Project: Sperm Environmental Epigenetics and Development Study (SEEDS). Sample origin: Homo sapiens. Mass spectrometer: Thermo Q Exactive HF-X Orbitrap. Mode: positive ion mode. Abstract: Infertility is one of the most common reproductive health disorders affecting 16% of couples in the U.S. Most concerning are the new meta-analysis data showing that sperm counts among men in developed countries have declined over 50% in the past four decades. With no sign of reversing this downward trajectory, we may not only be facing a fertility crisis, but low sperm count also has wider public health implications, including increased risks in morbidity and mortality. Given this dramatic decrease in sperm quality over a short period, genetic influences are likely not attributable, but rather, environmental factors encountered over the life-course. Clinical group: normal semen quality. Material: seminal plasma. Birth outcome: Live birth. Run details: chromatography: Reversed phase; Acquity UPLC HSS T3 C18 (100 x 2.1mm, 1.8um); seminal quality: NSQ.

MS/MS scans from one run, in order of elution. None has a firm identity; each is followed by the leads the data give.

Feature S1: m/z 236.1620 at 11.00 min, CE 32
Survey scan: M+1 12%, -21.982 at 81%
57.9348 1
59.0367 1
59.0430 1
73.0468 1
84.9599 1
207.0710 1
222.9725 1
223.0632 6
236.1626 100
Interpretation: Likely siloxane background ion.

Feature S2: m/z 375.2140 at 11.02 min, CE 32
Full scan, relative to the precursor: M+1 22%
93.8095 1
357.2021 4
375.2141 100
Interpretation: Ion formula C20H32NaO5+; adduct and structure open. A better scan would help confirm this.

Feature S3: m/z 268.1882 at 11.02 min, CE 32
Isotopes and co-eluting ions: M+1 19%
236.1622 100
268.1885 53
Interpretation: Tentative composition C13H27NNaO3+. A better scan would help confirm this.
Peak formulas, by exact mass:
- 236.1622 = C12H23NNaO2+ (CH4O lost)
- 268.1885 = precursor

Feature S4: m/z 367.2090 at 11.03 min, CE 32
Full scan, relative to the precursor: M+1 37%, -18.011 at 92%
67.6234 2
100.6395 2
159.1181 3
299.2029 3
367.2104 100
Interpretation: Tentative composition C18H32NaO6+. A better scan would help confirm this.

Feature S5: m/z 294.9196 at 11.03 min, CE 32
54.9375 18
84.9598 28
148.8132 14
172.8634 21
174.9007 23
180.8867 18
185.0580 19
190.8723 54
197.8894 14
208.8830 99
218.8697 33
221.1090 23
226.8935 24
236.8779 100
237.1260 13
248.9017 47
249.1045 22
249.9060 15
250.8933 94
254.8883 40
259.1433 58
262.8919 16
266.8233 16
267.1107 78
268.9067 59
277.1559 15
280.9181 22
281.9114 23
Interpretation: Likely inorganic or metal-containing ion. The spectrum may be mixed.

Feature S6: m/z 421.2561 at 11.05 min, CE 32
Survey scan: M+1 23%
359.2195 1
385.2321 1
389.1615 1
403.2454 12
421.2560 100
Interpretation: Likely formula C22H38O6 ([M+Na]+, ion C22H38NaO6+).
Peak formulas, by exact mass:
- 359.2195 = C20H32NaO4+ (C2H6O2 lost)
- 403.2454 = C22H36NaO5+ (H2O lost)
- 421.2560 = precursor

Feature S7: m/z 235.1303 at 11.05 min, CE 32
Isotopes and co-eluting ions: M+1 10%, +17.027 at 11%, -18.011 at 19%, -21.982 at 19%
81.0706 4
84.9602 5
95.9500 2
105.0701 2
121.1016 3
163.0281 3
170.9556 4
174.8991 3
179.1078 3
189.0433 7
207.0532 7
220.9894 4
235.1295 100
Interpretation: Ion formula C12H20NaO3+; adduct and structure open. This ion alone may not settle the call.

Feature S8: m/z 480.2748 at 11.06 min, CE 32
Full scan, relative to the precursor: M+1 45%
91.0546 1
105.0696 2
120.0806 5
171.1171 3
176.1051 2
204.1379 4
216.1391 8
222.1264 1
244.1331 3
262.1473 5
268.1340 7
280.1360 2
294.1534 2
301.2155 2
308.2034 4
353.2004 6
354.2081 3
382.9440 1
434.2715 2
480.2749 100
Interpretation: Likely formula C29H37NO5 ([M+H]+, ion C29H38NO5+).
Peak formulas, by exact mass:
- 91.0546 = C7H7+
- 105.0696 = C8H9+
- 120.0806 = C8H10N+
- 171.1171 = C13H15+
- 204.1379 = C13H18NO+
- 216.1391 = C14H18NO+
- 244.1331 = C15H18NO2+
- 268.1340 = C17H18NO2+
- 301.2155 = C20H29O2+
- 480.2749 = precursor

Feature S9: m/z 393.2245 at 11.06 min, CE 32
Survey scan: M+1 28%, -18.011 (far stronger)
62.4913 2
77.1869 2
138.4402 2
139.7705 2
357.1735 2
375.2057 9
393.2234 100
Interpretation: Ion formula C20H34NaO6+; adduct and structure open. A better scan would help confirm this.

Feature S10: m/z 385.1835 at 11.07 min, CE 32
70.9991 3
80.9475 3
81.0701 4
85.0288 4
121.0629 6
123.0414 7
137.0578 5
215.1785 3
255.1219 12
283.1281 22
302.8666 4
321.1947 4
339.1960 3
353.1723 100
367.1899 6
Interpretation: Tentative composition C17H30NaO8+. A better scan would help confirm this. The spectrum may be mixed.

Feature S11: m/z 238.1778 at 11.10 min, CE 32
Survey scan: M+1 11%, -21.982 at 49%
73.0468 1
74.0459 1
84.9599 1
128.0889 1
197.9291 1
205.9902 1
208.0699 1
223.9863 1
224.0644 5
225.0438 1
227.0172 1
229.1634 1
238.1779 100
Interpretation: Ion formula C12H25NNaO2+; adduct and structure open. This ion alone may not settle the call.

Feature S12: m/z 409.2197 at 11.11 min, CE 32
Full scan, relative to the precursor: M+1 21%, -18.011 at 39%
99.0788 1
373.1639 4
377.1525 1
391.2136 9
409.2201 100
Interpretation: Tentative composition C20H34NaO7+. This ion alone may not settle the call.

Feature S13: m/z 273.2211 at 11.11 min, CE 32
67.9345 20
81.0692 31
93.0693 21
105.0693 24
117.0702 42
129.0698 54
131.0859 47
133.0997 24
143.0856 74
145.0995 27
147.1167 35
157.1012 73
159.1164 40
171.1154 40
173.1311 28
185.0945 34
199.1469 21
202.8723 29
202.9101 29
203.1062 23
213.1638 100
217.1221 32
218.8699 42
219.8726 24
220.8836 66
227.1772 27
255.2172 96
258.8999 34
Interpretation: Ion formula C19H29O+; adduct and structure open. The spectrum may be mixed.

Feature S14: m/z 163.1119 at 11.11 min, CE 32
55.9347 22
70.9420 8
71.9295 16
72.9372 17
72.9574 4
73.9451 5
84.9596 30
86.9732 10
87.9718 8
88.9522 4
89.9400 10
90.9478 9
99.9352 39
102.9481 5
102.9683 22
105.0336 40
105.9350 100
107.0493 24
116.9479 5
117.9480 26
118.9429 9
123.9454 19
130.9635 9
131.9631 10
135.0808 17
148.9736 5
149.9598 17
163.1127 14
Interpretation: Likely inorganic or metal-containing ion. The spectrum may be mixed.

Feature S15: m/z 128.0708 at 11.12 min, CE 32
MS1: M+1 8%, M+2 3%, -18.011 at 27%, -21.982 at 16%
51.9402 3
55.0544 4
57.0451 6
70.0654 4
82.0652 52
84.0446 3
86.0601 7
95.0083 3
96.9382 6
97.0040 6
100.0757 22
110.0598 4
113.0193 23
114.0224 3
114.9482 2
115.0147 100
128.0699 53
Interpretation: Ion formula C6H10NO2+; adduct and structure open.

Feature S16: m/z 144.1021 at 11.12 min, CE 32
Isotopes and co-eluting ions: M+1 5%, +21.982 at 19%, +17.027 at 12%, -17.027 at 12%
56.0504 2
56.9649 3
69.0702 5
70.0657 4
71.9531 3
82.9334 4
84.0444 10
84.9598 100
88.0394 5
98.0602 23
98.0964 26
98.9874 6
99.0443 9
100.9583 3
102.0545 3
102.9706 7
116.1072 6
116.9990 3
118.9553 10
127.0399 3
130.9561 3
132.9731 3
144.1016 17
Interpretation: Ion formula C7H14NO2+; adduct and structure open. Much of the strong signal is not assigned to this ion.

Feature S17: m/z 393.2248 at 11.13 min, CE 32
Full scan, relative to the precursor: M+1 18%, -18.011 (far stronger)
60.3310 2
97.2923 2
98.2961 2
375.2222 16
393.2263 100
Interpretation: Ion formula C20H34NaO6+; adduct and structure open. This ion alone may not settle the call.

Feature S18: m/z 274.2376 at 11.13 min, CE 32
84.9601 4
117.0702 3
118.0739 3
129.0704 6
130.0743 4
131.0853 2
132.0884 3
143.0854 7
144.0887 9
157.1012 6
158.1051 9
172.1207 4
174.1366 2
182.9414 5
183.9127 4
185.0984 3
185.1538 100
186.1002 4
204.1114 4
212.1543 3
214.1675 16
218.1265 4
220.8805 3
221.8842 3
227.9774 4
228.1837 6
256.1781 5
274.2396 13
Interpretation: Likely formula C15H32NO3 ([M]+, ion C15H32NO3+). A better scan would help confirm this. The spectrum may be mixed.
Peak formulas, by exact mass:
- 185.1538 = C11H21O2+ (C4H11NO lost)
- 274.2396 = precursor
Candidates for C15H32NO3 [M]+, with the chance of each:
- 10% CCCCCCCCC(=O)OCC[N+](C)(C)CCO (in silico)
- 90% none of these

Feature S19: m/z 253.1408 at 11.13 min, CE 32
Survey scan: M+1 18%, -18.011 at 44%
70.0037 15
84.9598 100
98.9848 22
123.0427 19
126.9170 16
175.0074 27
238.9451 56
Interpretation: Likely inorganic or metal-containing ion.
